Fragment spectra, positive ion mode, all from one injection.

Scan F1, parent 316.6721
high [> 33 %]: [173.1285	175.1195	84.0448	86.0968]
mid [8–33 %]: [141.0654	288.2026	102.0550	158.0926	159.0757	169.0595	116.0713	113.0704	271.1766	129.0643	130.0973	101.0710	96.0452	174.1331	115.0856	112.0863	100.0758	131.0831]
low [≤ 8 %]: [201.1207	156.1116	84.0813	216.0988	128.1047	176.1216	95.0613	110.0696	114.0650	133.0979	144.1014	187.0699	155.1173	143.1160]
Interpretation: Fragments with one fitting formula: 102.0550 C4H8NO2+, 101.0710 C4H9N2O+, 100.0758 C5H10NO+, 86.0968 C5H12N+, 84.0813 C5H10N+, 84.0448 C4H6NO+. No formula scored well. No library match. Elutes at 2.4 min.

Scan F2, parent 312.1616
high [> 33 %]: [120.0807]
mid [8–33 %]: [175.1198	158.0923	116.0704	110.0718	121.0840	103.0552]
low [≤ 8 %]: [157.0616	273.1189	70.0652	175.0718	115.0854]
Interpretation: Fragments with one fitting formula: 120.0807 C8H10N+, 116.0704 C5H10NO2+, 110.0718 C5H8N3+, 70.0652 C4H8N+. No formula scored well. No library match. Elutes at 2.4 min.

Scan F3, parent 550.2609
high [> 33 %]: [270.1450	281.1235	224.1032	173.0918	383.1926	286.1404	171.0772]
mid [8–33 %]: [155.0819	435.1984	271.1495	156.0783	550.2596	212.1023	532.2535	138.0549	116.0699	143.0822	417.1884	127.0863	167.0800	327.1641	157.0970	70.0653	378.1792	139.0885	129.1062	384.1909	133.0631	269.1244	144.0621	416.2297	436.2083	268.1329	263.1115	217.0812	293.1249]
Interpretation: Fragments with one fitting formula: 173.0918 C7H13N2O3+, 157.0970 C7H13N2O2+, 155.0819 C7H11N2O2+, 138.0549 C7H8NO2+, 127.0863 C6H11N2O+, 70.0653 C4H8N+. No formula scored well. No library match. Elutes at 2.5 min.

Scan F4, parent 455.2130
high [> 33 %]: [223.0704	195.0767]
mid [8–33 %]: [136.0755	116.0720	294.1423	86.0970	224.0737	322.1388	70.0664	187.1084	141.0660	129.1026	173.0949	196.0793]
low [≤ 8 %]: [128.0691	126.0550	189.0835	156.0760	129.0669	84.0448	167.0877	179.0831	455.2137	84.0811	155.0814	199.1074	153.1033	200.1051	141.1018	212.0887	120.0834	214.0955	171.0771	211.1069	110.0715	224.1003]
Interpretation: Fragments with one fitting formula: 155.0814 C7H11N2O2+, 141.0660 C6H9N2O2+, 136.0755 C8H10NO+, 129.1026 C6H13N2O+, 126.0550 C6H8NO2+, 84.0811 C5H10N+, 84.0448 C4H6NO+. No formula scored well. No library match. Elutes at 2.5 min.

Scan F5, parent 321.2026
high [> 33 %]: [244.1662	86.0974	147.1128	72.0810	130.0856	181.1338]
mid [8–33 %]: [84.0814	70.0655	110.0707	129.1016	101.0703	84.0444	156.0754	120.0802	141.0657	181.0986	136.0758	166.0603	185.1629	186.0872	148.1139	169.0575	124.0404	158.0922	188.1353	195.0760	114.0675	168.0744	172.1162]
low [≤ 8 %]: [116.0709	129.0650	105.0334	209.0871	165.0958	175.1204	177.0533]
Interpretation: Fragments with one fitting formula: 158.0922 C6H12N3O2+, 147.1128 C6H15N2O2+, 116.0709 C5H10NO2+, 84.0444 C4H6NO+, 72.0810 C4H10N+, 70.0655 C4H8N+. No formula scored well. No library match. Elutes at 2.5 min.

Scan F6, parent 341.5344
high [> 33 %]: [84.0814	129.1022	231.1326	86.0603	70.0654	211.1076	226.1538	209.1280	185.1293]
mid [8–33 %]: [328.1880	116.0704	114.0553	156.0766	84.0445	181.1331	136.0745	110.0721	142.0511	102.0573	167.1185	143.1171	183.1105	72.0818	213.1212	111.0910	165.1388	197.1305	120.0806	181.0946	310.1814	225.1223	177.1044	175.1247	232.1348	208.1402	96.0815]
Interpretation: Fragments with one fitting formula: 129.1022 C6H13N2O+, 120.0806 C8H10N+, 116.0704 C5H10NO2+, 114.0553 C5H8NO2+, 86.0603 C4H8NO+, 84.0445 C4H6NO+, 70.0654 C4H8N+. No formula scored well. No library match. Elutes at 2.6 min.

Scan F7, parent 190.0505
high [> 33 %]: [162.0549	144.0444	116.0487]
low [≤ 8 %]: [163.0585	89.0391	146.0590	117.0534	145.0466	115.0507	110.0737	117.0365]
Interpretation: Neutral losses: CO to 162.0549, CH2O2 to 144.0444. Fragments with one fitting formula: 115.0507 C4H7N2O2+, 89.0391 C7H5+. No formula scored well. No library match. Elutes at 2.6 min.

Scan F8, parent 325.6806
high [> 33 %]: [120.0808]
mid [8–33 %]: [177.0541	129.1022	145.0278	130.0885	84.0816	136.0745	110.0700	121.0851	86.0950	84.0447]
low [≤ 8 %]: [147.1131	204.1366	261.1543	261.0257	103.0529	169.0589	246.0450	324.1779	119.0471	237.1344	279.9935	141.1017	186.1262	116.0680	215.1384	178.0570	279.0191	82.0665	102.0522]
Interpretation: Fragments with one fitting formula: 120.0808 C8H10N+, 84.0447 C4H6NO+. No formula scored well. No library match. Elutes at 2.7 min.

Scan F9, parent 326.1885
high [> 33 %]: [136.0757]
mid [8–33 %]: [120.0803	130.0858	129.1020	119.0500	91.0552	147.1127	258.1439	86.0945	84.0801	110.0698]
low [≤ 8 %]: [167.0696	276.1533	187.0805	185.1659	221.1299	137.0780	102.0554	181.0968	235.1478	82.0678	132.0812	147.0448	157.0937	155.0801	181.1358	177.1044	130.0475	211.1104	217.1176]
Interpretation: Fragments with one fitting formula: 147.1127 C6H15N2O2+, 136.0757 C8H10NO+, 132.0812 C9H10N+, 129.1020 C6H13N2O+, 102.0554 C4H8NO2+. No formula scored well. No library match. Elutes at 2.7 min.

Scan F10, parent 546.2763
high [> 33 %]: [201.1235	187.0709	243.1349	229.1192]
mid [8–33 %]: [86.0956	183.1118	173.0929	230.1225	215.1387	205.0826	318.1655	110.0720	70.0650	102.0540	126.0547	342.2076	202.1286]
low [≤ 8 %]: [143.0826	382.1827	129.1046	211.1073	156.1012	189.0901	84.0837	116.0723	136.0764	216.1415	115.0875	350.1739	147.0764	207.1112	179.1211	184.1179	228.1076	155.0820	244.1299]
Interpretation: Ion formula probably C23H40N5O10+. This spectrum alone may not be enough to confirm it. Confidence 0.55. Elutes at 2.8 min.
Peaks:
  70.0650 C4H8N+
  86.0956 C5H12N+
  110.0720 C5H8N3+
  115.0875 C5H11N2O+
  126.0547 C6H8NO2+
  136.0764 C8H10NO+
  147.0764 C5H11N2O3+
  155.0820 C7H11N2O2+
  156.1012 C8H14NO2+
  173.0929 C7H13N2O3+
  183.1118 C7H13N5O+•
  187.0709 C7H11N2O4+
  201.1235 C9H17N2O3+
  205.0826 C7H13N2O5+
  211.1073 C10H15N2O3+
  215.1387 C10H19N2O3+
  228.1076 C7H18NO7+
  229.1192 C10H17N2O4+
  243.1349 C11H19N2O4+
  244.1299 C10H18N3O4+
  318.1655 C13H24N3O6+
  382.1827 C14H28N3O9+

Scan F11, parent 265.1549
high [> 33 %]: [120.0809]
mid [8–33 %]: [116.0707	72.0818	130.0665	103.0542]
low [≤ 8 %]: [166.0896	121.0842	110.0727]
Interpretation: [M+H]+ of C14H20N2O3; best candidate, uncertain: 2-(5-aminopentanoylamino)-3-phenylpropanoic acid, NCCCCC(=O)NC(Cc1ccccc1)C(=O)O. This scan alone may not settle the call. Confidence 0.69. Elutes at 2.8 min.
Peaks:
  72.0818 C4H10N+
  103.0542 C8H7+
  116.0707 C5H10NO2+
  120.0809 C8H10N+
Ranked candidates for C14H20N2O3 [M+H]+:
  2-(5-aminopentanoylamino)-3-phenylpropanoic acid, NCCCCC(=O)NC(Cc1ccccc1)C(=O)O (69%)
  something else (31%)

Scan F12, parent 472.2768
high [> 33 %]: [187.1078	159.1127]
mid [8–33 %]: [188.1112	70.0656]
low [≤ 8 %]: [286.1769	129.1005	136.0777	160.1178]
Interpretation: Ion formula probably C21H38N5O7+. Confidence 0.53. Elutes at 2.9 min.
Peaks:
  70.0656 C4H8N+
  159.1127 C7H15N2O2+
  187.1078 C8H15N2O3+
  286.1769 C13H24N3O4+

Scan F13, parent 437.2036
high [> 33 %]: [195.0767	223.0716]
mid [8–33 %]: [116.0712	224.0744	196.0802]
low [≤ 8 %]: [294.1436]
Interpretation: Ion formula probably C20H29N4O7+. Confidence 0.58. Elutes at 2.9 min.
Peaks:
  116.0712 C5H10NO2+
  195.0767 C9H11N2O3+
  223.0716 C10H11N2O4+

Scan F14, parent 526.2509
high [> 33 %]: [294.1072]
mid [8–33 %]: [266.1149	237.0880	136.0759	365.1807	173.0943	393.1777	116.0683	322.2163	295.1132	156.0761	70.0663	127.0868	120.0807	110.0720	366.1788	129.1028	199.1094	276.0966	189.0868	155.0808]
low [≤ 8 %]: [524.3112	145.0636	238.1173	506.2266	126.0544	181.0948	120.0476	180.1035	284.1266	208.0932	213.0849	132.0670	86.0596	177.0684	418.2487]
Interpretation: Fragments with one fitting formula: 136.0759 C8H10NO+, 129.1028 C6H13N2O+, 127.0868 C6H11N2O+, 120.0807 C8H10N+. No formula scored well. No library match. Elutes at 2.9 min.

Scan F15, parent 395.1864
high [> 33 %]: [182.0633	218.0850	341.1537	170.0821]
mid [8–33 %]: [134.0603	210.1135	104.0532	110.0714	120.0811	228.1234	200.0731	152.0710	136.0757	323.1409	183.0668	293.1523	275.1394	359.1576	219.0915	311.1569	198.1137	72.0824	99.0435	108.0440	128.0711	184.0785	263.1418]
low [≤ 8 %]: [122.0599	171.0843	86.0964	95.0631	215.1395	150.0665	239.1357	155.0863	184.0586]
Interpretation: Fragments with one fitting formula: 152.0710 C8H10NO2+, 136.0757 C8H10NO+, 128.0711 C6H10NO2+, 122.0599 C7H8NO+, 120.0811 C8H10N+, 110.0714 C5H8N3+, 108.0440 C6H6NO+, 86.0964 C5H12N+. No formula scored well. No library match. Elutes at 2.9 min.

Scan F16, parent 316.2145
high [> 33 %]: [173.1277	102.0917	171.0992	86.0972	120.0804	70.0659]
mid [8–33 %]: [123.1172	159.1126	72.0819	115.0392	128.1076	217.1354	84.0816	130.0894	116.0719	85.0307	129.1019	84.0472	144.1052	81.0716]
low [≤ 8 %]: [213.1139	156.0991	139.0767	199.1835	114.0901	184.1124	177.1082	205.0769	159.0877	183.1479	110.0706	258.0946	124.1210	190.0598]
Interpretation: Fragments with one fitting formula: 129.1019 C6H13N2O+, 123.1172 C9H15+, 115.0392 C5H7O3+, 102.0917 C5H12NO+. No formula scored well. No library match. Elutes at 2.9 min.

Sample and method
Species: Acinonyx jubatus
Mass spectrometer: maXis
This injection: material: feces; health: healthy; treatment: original diet (Special Beef); method: C18 positive ESI maXis
Data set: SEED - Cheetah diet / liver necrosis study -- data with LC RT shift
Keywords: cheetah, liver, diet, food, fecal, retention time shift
